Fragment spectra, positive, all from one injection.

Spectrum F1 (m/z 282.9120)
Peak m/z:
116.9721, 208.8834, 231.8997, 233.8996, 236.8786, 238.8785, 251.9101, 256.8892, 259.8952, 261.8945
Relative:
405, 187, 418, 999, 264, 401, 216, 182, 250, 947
Reads as inorganic or metal-containing ion. Eluted at 10.9 min.

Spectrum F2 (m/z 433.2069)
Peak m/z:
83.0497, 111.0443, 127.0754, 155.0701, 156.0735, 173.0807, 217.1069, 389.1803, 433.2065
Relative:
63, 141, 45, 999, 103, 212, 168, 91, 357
[M+H]+ of C20H32O10; best candidate, uncertain: 1,4,7,14,17,20-hexaoxacyclohexacosane-8,13,21,26-tetrone, O=C1CCCCC(=O)OCCOCCOC(=O)CCCCC(=O)OCCOCCO1. Eluted at 10.9 min.
Chance of each structure for C20H32O10 [M+H]+: 0.67 1,4,7,14,17,20-hexaoxacyclohexacosane-8,13,21,26-tetrone, O=C1CCCCC(=O)OCCOCCOC(=O)CCCCC(=O)OCCOCCO1; 0.33 not listed
Annotated peaks: 433.2065 C20H33O10+ (precursor); 389.1803 C18H29O9+; 217.1069 C10H17O5+; 127.0754 C7H11O2+; 111.0443 C6H7O2+; 83.0497 C5H7O+

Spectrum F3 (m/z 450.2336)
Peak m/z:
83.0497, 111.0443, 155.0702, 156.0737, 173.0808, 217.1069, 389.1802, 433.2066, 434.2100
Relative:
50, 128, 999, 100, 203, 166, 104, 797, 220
Likely 1,4,7,14,17,20-hexaoxacyclohexacosane-8,13,21,26-tetrone, O=C1CCCCC(=O)OCCOCCOC(=O)CCCCC(=O)OCCOCCO1 (C20H32O10, [M+NH4]+). Likely class: Carboxylic acids and derivatives. Eluted at 10.9 min.
Chance of each structure for C20H32O10 [M+NH4]+: 0.74 1,4,7,14,17,20-hexaoxacyclohexacosane-8,13,21,26-tetrone, O=C1CCCCC(=O)OCCOCCOC(=O)CCCCC(=O)OCCOCCO1; 0.26 not listed
Annotated peaks: 433.2066 C20H33O10+; 389.1802 C18H29O9+; 217.1069 C10H17O5+; 111.0443 C6H7O2+; 83.0497 C5H7O+

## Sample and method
Species: Homo sapiens
Acquired on: Q Exactive
Preparation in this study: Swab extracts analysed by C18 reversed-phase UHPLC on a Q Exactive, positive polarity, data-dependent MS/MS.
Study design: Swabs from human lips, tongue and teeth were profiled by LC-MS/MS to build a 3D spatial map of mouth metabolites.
Method: C18 RP-UHPLC, Q Exactive, positive mode
Material: mouth swab
Dataset: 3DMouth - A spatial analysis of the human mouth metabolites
